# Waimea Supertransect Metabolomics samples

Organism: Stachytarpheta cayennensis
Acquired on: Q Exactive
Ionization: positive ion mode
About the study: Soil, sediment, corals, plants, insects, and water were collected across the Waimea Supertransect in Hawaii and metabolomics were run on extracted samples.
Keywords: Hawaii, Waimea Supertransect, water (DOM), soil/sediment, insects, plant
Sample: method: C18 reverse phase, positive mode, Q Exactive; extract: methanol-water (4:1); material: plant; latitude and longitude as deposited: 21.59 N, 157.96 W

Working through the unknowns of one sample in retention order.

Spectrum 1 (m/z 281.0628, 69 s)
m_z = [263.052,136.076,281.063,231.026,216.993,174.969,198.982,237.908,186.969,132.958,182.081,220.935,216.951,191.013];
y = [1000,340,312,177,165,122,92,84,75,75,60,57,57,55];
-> C11H14NaO7+; most likely C11H14O7 as [M+Na]+. No structure assigned.
Peak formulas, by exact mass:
  263.052 C11H12NaO6+ loss of H2O
  281.063 C11H14NaO7+ (precursor)

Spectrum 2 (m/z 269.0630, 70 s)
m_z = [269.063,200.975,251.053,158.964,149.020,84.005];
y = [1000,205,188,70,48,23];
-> Tentative composition C10H14NaO7+. A better scan would help confirm this.

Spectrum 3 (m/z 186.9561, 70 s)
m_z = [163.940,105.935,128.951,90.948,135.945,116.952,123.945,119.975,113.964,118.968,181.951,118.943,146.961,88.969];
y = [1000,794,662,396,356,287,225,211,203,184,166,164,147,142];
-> Likely inorganic or metal-containing ion.
